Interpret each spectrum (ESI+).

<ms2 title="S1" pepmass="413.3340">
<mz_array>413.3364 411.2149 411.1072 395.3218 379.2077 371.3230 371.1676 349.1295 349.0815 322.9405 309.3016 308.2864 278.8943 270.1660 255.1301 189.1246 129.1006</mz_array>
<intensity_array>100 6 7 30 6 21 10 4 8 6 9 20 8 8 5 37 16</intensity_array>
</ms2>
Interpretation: Candidate ion formulas, none certain: C23H45N2O4+ 0.71. If right, neutral C23H44N2O4, [M+H]+. Under C23H45N2O4+: fragment formulas: 395.3218 C23H43N2O3+, 371.3230 C21H43N2O3+, 270.1660 C14H24NO4+, 129.1006 C6H13N2O+. Neutral losses: H2O to 395.3218, C2H2O to 371.3230. Observed at 370 s.

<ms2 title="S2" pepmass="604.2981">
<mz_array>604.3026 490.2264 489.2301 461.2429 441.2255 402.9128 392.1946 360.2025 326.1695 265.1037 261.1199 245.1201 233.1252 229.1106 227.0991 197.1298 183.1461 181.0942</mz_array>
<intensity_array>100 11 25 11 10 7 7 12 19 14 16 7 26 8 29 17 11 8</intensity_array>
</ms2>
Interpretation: Tentatively beta-casochemotide-1, CC(C)C(NC(=O)C1CCCN1C(=O)C(N)Cc1ccc(O)cc1)C(=O)NC(CCC(=O)O)C(=O)N1CCCC1C(=O)O or a related isomer (C29H41N5O9, [M+H]+). A better scan would help confirm this. Observed at 148 s.
Chance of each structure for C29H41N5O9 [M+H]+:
- beta-casochemotide-1, CC(C)C(NC(=O)C1CCCN1C(=O)C(N)Cc1ccc(O)cc1)C(=O)NC(CCC(=O)O)C(=O)N1CCCC1C(=O)O (0.68)
- something else (0.32)

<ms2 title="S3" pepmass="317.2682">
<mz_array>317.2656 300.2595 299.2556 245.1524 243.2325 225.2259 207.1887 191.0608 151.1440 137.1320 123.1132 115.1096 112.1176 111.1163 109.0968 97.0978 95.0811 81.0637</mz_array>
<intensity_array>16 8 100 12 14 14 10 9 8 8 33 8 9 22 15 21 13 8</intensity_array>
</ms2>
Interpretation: A weak lead: MG 15:0, C18H36O4, [M+H]+. A better scan would help confirm this. Observed at 407 s.

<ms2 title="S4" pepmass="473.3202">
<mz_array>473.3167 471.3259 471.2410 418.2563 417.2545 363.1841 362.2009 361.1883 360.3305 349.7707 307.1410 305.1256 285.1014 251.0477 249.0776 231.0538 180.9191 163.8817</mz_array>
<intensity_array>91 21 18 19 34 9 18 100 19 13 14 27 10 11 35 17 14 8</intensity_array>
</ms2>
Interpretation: Likely formula C29H45O3P ([M+H]+, ion C29H46O3P+). A better scan would help confirm this. Observed at 506 s.
Chance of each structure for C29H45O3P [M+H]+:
- CC(C)(C)c1ccc(OP(C)(=O)Oc2ccc(C(C)(C)C)cc2C(C)(C)C)c(C(C)(C)C)c1 (0.20)
- bis(2,4-ditert-butylphenyl) methyl phosphite, COP(Oc1ccc(C(C)(C)C)cc1C(C)(C)C)Oc1ccc(C(C)(C)C)cc1C(C)(C)C (0.11)
- Cc1cc(C(C)(C)C)c(OP(O)Oc2ccc(C(C)(C)C)cc2C(C)(C)C)c(C(C)(C)C)c1 (0.09)
- something else (0.60)

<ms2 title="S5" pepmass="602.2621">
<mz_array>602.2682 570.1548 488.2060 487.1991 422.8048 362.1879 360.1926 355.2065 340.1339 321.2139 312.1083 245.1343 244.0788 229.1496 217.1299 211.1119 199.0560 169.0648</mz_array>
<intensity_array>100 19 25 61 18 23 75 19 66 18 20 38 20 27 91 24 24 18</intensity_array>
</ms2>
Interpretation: Tentative composition C29H40N5O7S+. The call may need more than this one scan. Observed at 207 s.

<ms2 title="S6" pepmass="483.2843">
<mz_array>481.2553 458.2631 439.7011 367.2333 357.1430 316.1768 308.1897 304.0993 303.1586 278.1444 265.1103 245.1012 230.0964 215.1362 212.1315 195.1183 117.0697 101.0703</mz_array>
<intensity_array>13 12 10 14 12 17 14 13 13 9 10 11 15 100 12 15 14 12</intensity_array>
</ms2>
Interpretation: Candidate ion formulas, none certain: C28H39N2O5+ 0.11. Low-mass fragments fit 101.0703 C4H9N2O+. Observed at 182 s.

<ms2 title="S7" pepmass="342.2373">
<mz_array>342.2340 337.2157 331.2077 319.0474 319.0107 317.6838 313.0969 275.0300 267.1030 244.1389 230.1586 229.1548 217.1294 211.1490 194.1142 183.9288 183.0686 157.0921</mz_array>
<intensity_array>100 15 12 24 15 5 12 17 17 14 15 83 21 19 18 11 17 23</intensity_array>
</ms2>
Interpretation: Likely formula C17H31N3O4 ([M+H]+, ion C17H32N3O4+). A better scan would help confirm this. Observed at 157 s.
Chance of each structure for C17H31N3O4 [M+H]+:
- diprotin A, CCC(C)C(N)C(=O)N1CCCC1C(=O)NC(C(=O)O)C(C)CC (0.32)
- Leu-Pro-Ile, CCC(C)C(NC(=O)C1CCCN1C(=O)C(N)CC(C)C)C(=O)O (0.04)
- Ile-Pro-Leu, CCC(C)C(N)C(=O)N1CCCC1C(=O)NC(CC(C)C)C(=O)O (0.03)
- something else (0.61)

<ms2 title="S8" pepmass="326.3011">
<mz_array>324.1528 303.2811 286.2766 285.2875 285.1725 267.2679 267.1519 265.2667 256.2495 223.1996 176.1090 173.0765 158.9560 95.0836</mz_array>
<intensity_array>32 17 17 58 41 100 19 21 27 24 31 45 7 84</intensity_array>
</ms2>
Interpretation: Composition C20H40NO2+; not identified further. A better scan would help confirm this. Observed at 493 s.

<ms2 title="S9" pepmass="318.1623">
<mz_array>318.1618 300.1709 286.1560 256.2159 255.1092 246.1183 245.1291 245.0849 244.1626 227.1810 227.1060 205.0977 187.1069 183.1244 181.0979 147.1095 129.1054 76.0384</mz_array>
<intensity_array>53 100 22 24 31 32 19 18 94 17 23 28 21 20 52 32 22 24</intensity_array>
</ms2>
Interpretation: Neutral losses: C2H2O3 to 244.1626. Low-mass fragments fit 76.0384 C2H6NO2+. Observed at 124 s.

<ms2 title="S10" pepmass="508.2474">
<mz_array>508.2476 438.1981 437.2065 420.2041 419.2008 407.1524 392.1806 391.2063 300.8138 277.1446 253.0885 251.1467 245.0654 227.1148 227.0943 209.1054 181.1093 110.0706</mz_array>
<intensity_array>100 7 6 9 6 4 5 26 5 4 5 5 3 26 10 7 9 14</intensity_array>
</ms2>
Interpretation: Candidate ion formulas, none certain: C33H34NO4+ 0.23. Observed at 128 s.

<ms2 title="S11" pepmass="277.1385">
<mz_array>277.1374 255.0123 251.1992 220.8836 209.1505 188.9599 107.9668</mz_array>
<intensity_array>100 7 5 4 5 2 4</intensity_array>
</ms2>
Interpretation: Composition C14H22NaO4+; not identified further. This ion alone may not settle the call. Observed at 270 s.

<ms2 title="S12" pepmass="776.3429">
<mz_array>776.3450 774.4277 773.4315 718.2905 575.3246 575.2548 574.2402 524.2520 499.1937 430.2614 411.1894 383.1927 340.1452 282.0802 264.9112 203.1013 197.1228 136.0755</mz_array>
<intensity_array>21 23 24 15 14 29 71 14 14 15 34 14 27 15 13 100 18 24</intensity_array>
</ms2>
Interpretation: Tentative composition C35H50N7O13+. The call may need more than this one scan. Observed at 167 s.

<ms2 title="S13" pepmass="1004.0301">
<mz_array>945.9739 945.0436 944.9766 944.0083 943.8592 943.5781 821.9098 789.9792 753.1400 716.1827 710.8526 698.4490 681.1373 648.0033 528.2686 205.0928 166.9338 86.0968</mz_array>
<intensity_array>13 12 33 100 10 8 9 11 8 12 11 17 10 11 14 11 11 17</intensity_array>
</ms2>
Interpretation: Neutral losses: C2H4O2 to 944.0083. Low-mass fragments fit 86.0968 C5H12N+. Often a marker: 86.0968 (leucine or isoleucine immonium); isomers are possible. Observed at 84 s.

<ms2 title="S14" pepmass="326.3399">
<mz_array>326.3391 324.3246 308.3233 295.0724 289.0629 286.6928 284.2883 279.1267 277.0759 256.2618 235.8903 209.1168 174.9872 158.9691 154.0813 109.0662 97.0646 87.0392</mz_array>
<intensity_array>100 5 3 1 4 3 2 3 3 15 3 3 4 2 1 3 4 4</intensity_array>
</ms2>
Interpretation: Candidate ion formulas, none certain: C21H44NO+ 0.23. Low-mass fragments fit 109.0662 C7H9O+. Observed at 541 s.

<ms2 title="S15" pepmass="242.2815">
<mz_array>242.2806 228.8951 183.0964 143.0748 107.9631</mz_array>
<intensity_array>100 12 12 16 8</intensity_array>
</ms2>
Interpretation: Tentative composition C16H36N+. A better scan would help confirm this. Observed at 510 s.

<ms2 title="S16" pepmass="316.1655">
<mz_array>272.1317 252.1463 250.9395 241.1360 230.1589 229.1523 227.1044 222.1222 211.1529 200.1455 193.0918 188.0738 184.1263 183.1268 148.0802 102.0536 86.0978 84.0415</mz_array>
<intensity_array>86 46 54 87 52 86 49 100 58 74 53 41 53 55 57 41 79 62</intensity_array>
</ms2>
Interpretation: Neutral losses: C2H5NO2 to 241.1360. Low-mass fragments fit 102.0536 C4H8NO2+, 86.0978 C5H12N+. Often a marker: 86.0978 (leucine or isoleucine immonium); isomers are possible. Observed at 143 s.

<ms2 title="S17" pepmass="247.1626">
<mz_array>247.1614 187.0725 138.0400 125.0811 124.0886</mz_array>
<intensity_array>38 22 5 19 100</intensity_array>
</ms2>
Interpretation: Tentative composition C11H23N2O4+. A better scan would help confirm this. Observed at 543 s.

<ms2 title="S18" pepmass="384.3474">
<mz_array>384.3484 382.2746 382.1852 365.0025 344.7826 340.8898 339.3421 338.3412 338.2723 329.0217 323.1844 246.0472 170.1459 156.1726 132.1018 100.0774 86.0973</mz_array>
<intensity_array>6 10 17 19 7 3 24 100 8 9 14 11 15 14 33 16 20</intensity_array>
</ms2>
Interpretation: Assigned ions: 338.3412 C22H44NO+, 132.1018 C6H14NO2+. Likely formula C23H45NO3 ([M+H]+, ion C23H46NO3+). Observed at 466 s.

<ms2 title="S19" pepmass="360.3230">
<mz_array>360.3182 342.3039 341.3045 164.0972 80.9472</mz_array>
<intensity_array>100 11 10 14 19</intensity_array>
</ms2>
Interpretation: Tentative composition C22H43NNaO+. This ion alone may not settle the call. Observed at 505 s.

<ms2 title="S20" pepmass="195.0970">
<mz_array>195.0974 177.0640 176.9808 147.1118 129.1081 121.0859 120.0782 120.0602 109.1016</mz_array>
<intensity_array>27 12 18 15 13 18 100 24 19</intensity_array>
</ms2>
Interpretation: Candidate ion formulas, none certain: C6H15N2O5+ 0.21. Low-mass fragments fit 109.1016 C8H13+. Observed at 71 s.

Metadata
Sample origin: Staphylococcus aureus
MS platform: maXis
Extract: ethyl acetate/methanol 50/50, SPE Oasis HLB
Material: bacterial isolate extract
Clinical group: atopic dermatitis
Dataset: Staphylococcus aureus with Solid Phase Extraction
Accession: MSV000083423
